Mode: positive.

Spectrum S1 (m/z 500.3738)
	100.0756,184 = C5H10NO+
	128.0704,1000 = C6H10NO2+
	359.2575,21
	500.3733,145 = C31H50NO4+ (precursor)
Best ion formula, uncertain: C31H50NO4+. Confidence 0.60. It comes off at 4.1 min.

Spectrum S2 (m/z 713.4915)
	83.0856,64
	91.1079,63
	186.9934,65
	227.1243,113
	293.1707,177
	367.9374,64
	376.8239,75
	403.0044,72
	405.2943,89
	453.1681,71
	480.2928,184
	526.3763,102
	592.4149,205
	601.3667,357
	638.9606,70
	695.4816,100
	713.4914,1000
Losses from the precursor: H2O to 695.4816. Small ions: 83.0856 C6H11+. It comes off at 4.1 min.

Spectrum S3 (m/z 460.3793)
	79.0545,33
	81.0699,124 = C6H9+
	83.0858,50 = C6H11+
	86.0965,65 = C5H12N+
	91.0541,28
	93.0698,127 = C7H9+
	95.0855,117 = C7H11+
	105.0700,49 = C8H9+
	107.0855,129 = C8H11+
	109.1014,66 = C8H13+
	119.0855,37
	121.1011,119 = C9H13+
	123.1166,115 = C9H15+
	131.0852,29
	133.1006,58 = C10H13+
	135.1167,134 = C10H15+
	145.1013,30
	147.1166,134 = C11H15+
	149.1326,102 = C11H17+
	159.1172,38
	161.1323,202 = C12H17+
	163.1480,73 = C12H19+
	175.1481,137 = C13H19+
	177.1635,29
	187.1482,31
	201.1630,57 = C15H21+
	250.2543,31
	255.2105,118 = C19H27+
	257.2262,1000 = C19H29+
	262.2535,62 = C18H32N+
	280.2632,313 = C18H34NO+
	397.3492,45
	414.3392,29
	425.3394,77 = C29H45O2+
	442.3226,29
	460.3804,487 = C29H50NO3+ (precursor)
Best ion formula, uncertain: C29H50NO3+. Confidence 0.78. It comes off at 4.2 min.

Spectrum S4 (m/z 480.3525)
	81.0700,29
	83.0856,21
	85.0284,62 = C4H5O2+
	86.0600,23
	95.0854,35
	97.0283,30
	102.0548,45 = C4H8NO2+
	104.0705,23
	109.1011,25
	206.1019,42 = C8H16NO5+
	224.1127,54 = C8H18NO6+
	264.2686,28
	270.2790,26
	282.2788,208 = C18H36NO+
	300.2893,237 = C18H38NO2+
	318.2999,1000 = C18H40NO3+
	339.2523,40
	342.3004,22
	360.3103,52 = C20H42NO4+
	444.3311,23
	462.3423,35
	480.3525,431 = C24H50NO8+ (precursor)
A weak lead: HexSPB 18:0;O3, C24H49NO8, [M+H]+. Confidence 0.56. It comes off at 4.2 min.

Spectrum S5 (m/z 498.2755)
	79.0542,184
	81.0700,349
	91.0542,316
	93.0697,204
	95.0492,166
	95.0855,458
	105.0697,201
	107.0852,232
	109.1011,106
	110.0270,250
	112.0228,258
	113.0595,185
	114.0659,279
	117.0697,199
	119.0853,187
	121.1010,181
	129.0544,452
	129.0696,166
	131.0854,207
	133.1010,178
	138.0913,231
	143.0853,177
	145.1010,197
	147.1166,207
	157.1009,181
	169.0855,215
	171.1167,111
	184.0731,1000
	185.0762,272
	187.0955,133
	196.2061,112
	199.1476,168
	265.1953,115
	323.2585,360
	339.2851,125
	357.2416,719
Small ions: 171.1167 C13H15+, 157.1009 C12H13+, 147.1166 C11H15+, 145.1010 C11H13+, 143.0853 C11H11+, 138.0913 C8H12NO+, 133.1010 C10H13+, 131.0854 C10H11+, 129.0696 C10H9+, 129.0544 C6H9O3+, 121.1010 C9H13+, 119.0853 C9H11+, 117.0697 C9H9+, 114.0659 C4H8N3O+, 113.0595 C6H9O2+, 109.1011 C8H13+, 107.0852 C8H11+, 105.0697 C8H9+, 95.0855 C7H11+, 95.0492 C6H7O+, 93.0697 C7H9+, 91.0542 C7H7+, 81.0700 C6H9+, 79.0542 C6H7+. Possible markers: 91.0542 (benzyl or tropylium). It comes off at 4.2 min.

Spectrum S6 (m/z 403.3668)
	84.0808,197 = C5H10N+
	93.0698,35 = C7H9+
	95.0857,21
	97.1010,24
	109.1011,42 = C8H13+
	112.0758,28 = C6H10NO+
	114.0658,43
	114.0914,193 = C6H12NO+
	131.1178,58 = C6H15N2O+
	135.1166,28 = C10H15+
	142.9383,128
	143.1177,688 = C7H15N2O+
	149.1319,45 = C11H17+
	184.0740,24
	192.0284,26
	205.1956,28 = C15H25+
	211.1802,47 = C12H23N2O+
	227.2001,92
	252.7652,28
	254.1078,26
	298.2382,72
	335.3052,228 = C21H39N2O+
	371.2523,33
	403.3681,1000 = C26H47N2O+ (precursor)
Ion C26H47N2O+, likely [M+H]+ of C26H46N2O; structure open. Confidence 0.90. It comes off at 4.2 min.

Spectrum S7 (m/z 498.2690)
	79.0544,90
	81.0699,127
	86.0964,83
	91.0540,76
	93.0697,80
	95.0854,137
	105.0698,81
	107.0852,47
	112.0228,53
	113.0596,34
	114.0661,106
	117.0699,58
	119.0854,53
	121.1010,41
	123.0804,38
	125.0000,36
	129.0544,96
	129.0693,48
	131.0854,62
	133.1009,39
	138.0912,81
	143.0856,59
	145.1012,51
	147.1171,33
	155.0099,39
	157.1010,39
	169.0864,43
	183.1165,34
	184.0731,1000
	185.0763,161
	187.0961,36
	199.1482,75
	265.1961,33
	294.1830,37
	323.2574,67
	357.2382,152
Small ions: 145.1012 C11H13+, 143.0856 C11H11+, 138.0912 C8H12NO+, 131.0854 C10H11+, 129.0544 C6H9O3+, 119.0854 C9H11+, 117.0699 C9H9+, 114.0661 C4H8N3O+, 105.0698 C8H9+, 95.0854 C7H11+, 93.0697 C7H9+, 91.0540 C7H7+, 86.0964 C5H12N+, 81.0699 C6H9+, 79.0544 C6H7+. It comes off at 4.2 min.

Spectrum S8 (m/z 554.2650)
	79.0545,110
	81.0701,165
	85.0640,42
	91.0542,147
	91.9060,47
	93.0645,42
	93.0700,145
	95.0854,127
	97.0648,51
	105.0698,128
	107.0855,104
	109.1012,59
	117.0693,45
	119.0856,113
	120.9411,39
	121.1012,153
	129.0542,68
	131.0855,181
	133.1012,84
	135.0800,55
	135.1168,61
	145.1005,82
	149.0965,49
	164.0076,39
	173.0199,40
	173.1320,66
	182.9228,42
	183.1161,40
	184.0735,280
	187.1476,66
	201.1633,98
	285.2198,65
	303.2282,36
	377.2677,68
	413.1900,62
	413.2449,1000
Tentative formulas, best first: C31H41NO6P+ (100% of fragment height). Losses from the precursor: C2H8NO4P to 413.2449. Small ions: 173.1320 C13H17+, 145.1005 C11H13+, 135.1168 C10H15+, 133.1012 C10H13+, 131.0855 C10H11+, 121.1012 C9H13+, 119.0856 C9H11+, 109.1012 C8H13+, 107.0855 C8H11+, 105.0698 C8H9+, 97.0648 C6H9O+, 95.0854 C7H11+, 93.0700 C7H9+, 91.0542 C7H7+, 81.0701 C6H9+, 79.0545 C6H7+. It comes off at 4.2 min.

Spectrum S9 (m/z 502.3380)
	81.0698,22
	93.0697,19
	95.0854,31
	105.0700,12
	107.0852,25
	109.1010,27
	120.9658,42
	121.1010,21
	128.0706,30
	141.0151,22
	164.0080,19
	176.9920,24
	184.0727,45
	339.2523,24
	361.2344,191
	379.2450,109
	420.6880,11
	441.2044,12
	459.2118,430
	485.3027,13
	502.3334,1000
Small ions: 128.0706 C6H10NO2+, 109.1010 C8H13+, 107.0852 C8H11+, 95.0854 C7H11+, 81.0698 C6H9+. It comes off at 4.2 min.

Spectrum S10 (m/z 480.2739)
	79.0543,38
	81.0700,102 = C6H9+
	83.0856,71 = C6H11+
	93.0698,108 = C7H9+
	95.0854,152 = C7H11+
	97.0648,45 = C6H9O+
	97.1011,41 = C7H13+
	107.0854,196 = C8H11+
	109.1011,105 = C8H13+
	111.0440,30
	111.0804,39
	119.0338,89 = C4H7O4+
	121.1011,153 = C9H13+
	123.1167,53 = C9H15+
	125.0960,29
	129.0545,44 = C6H9O3+
	135.1167,133 = C10H15+
	137.1323,22
	139.0752,23
	149.1324,60 = C11H17+
	163.1480,43 = C12H19+
	181.1584,24
	205.1950,72 = C15H25+
	219.2106,167 = C16H27+
	223.2056,52 = C15H27O+
	229.1950,33
	247.2055,63 = C17H27O+
	255.1951,36
	265.2160,35
	300.2895,24
	308.2580,48 = C19H34NO2+
	318.3000,107 = C18H40NO3+
	321.2426,34
	339.2528,1000 = C20H35O4+
	419.2191,40
	480.2737,22 = C22H43NO8P+ (precursor)
Probably PE 17:1, C22H42NO8P, as [M+H]+. Confidence 0.79. It comes off at 4.2 min.

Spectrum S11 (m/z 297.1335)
	79.0545,103 = C6H7+
	81.0700,322 = C6H9+
	83.0684,84
	84.9602,129
	93.0697,184 = C7H9+
	95.0855,223 = C7H11+
	107.0852,198 = C8H11+
	109.1013,133 = C8H13+
	119.0856,100 = C9H11+
	121.1011,150 = C9H13+
	133.0647,1000 = C9H9O+
	158.9277,115
	163.1107,144 = C11H15O+
	175.1122,110 = C12H15O+
	204.9324,131
	222.9441,112
	232.9279,826
	250.9389,620
	256.2632,128
	279.1986,102
	279.2534,224
Ion C15H21O6+, likely [M+H]+ of C15H20O6; structure open. Confidence 0.77. It comes off at 4.3 min.

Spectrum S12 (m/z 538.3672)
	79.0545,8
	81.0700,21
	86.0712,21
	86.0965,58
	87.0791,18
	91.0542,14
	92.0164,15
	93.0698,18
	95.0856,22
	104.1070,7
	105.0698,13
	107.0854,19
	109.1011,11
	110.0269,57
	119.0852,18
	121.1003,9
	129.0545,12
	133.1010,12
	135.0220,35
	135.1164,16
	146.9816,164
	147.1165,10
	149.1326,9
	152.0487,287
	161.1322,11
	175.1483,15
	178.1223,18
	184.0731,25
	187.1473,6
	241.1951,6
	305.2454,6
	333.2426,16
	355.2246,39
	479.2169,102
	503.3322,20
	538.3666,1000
Small ions: 135.1164 C10H15+, 119.0852 C9H11+, 107.0854 C8H11+, 95.0856 C7H11+, 93.0698 C7H9+, 86.0965 C5H12N+, 86.0712 C3H8N3+, 81.0700 C6H9+. It comes off at 4.3 min.

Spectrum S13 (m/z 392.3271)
	81.0702,6 = C6H9+
	85.0283,26 = C4H5O2+
	93.0697,8 = C7H9+
	94.0650,9 = C6H8N+
	109.0761,29 = C6H9N2+
	131.0852,7 = C10H11+
	135.0914,10 = C8H11N2+
	142.9380,8
	147.1159,8 = C11H15+
	149.0233,59
	149.1064,8 = C9H13N2+
	150.0265,34
	150.1029,6 = C8H12N3+
	181.0851,8
	211.0387,6
	263.8290,7
	305.2947,11 = C20H37N2+
	307.3120,7 = C20H39N2+
	318.1033,8
	319.3105,105 = C21H39N2+
	347.3051,18 = C22H39N2O+
	348.3375,146 = C22H42N3+
	375.2999,18 = C23H39N2O2+
	392.3266,1000 = C23H42N3O2+ (precursor)
Best ion formula, uncertain: C23H42N3O2+. Confidence 0.51. It comes off at 4.3 min.

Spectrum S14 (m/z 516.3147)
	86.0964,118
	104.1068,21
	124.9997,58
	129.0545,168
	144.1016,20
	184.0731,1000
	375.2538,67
Tentative formulas, best first: C24H47NNaO9+ (100% of fragment height). Small ions: 129.0545 C6H9O3+, 86.0964 C5H12N+. It comes off at 4.3 min.

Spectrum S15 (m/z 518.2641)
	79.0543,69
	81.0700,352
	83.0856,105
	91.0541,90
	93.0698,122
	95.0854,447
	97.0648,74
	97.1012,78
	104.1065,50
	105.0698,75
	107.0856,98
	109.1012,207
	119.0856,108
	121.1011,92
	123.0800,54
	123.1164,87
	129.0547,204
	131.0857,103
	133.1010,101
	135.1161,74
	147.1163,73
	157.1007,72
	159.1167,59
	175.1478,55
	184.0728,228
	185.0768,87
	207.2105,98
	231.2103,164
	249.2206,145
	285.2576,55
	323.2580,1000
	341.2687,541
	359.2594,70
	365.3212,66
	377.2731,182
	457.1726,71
Small ions: 159.1167 C12H15+, 157.1007 C12H13+, 147.1163 C11H15+, 135.1161 C10H15+, 133.1010 C10H13+, 131.0857 C10H11+, 129.0547 C6H9O3+, 123.1164 C9H15+, 121.1011 C9H13+, 119.0856 C9H11+, 109.1012 C8H13+, 107.0856 C8H11+, 105.0698 C8H9+, 104.1065 C5H14NO+, 97.1012 C7H13+, 97.0648 C6H9O+, 95.0854 C7H11+, 93.0698 C7H9+, 91.0541 C7H7+, 83.0856 C6H11+, 81.0700 C6H9+, 79.0543 C6H7+. It comes off at 4.3 min.

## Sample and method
Sample origin: Tunicata
Acquired on: 6545 Q-TOF LC/MS
Preparation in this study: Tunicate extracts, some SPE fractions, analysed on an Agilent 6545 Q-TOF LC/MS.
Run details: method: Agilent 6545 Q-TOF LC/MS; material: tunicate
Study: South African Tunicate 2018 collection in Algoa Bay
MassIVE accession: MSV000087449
